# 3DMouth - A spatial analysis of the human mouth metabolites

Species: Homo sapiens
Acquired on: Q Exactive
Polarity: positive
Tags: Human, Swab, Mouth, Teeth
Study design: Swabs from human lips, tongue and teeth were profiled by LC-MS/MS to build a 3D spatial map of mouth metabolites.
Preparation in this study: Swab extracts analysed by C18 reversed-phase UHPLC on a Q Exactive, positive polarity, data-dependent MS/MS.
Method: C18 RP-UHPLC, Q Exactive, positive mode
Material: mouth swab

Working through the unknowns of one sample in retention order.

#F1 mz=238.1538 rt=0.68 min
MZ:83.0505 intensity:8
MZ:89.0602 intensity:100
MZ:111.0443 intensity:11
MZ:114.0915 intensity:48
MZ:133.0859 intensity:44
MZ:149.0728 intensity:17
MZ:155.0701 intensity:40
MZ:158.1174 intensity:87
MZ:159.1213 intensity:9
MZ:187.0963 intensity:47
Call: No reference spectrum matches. No formula scored well. By mass alone: 89.0602 C4H9O2+, 83.0505 C5H7O+. Often a marker: 89.0602 (polyethylene glycol unit); isomers are possible.

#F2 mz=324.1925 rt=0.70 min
MZ:85.0289 intensity:11 id:C4H5O2+
MZ:97.0288 intensity:4 id:C5H5O2+
MZ:114.0915 intensity:100 id:C6H12NO+
MZ:115.0950 intensity:8
MZ:158.1174 intensity:15 id:C8H16NO2+
MZ:176.1277 intensity:5 id:C8H18NO3+
MZ:193.0971 intensity:6 id:C10H13N2O2+
MZ:217.1068 intensity:5
MZ:245.1855 intensity:10
MZ:324.1911 intensity:49 id:precursor
Call: Likely formula C16H25N3O4 ([M+H]+, ion C16H26N3O4+). A better scan would help confirm this.

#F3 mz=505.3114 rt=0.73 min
MZ:111.0443 intensity:4
MZ:114.0915 intensity:41 id:C6H12NO+
MZ:115.0949 intensity:3
MZ:155.0701 intensity:29
MZ:158.1174 intensity:100 id:C8H16NO2+
MZ:159.1208 intensity:10
MZ:173.0807 intensity:10 id:C8H13O4+
MZ:217.1067 intensity:3
MZ:261.1329 intensity:16 id:C12H21O6+
MZ:505.3112 intensity:35 id:precursor
Call: Tentative composition C24H45N2O9+.

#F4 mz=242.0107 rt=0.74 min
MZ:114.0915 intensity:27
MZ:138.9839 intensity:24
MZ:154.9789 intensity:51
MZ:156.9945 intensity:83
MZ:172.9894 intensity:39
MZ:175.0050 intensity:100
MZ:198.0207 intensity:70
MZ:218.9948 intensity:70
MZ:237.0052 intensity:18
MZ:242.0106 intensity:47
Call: Reads as iron adduct ion (FeC8H12NO4+).

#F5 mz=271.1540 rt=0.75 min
MZ:106.0655 intensity:5 id:C7H8N+
MZ:108.0684 intensity:5
MZ:114.0916 intensity:10 id:C6H12NO+
MZ:123.0918 intensity:100 id:C7H11N2+
MZ:124.0953 intensity:9
MZ:149.0708 intensity:6 id:C8H9N2O+
MZ:156.1746 intensity:46
MZ:157.1781 intensity:9
MZ:167.1227 intensity:15
MZ:271.1547 intensity:8 id:precursor
Call: Likely formula C15H18N4O ([M+H]+, ion C15H19N4O+).
Possible structures for C15H18N4O [M+H]+ (probability): 1,3-bis(5-amino-2-methylphenyl)urea, Cc1ccc(N)cc1NC(=O)Nc1cc(N)ccc1C, p=0.45 | 1,3-bis(3-amino-4-methylphenyl)urea, Cc1ccc(NC(=O)Nc2ccc(C)c(N)c2)cc1N, p=0.05 | 1,3-bis(3-amino-2-methylphenyl)urea, Cc1c(N)cccc1NC(=O)Nc1cccc(N)c1C, p=0.03 | other, p=0.47

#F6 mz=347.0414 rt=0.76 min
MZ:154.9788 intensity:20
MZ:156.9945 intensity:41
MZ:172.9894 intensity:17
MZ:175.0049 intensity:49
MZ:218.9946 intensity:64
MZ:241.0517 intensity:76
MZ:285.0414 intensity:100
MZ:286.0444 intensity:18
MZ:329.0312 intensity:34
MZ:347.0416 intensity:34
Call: Likely metal adduct ion.

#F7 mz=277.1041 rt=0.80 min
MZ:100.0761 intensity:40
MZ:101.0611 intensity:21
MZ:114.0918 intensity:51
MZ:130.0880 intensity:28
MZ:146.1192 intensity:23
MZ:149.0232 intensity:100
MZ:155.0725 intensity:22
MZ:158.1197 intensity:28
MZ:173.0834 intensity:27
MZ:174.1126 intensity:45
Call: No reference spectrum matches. No formula scored well. By mass alone: 146.1192 C7H16NO2+, 130.0880 C6H12NO2+.

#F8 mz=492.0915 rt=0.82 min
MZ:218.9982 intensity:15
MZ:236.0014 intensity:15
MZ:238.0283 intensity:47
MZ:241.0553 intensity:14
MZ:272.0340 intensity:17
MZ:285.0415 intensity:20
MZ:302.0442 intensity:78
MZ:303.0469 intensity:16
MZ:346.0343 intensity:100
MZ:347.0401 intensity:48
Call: Reads as iron adduct ion (FeC18H28O12+).
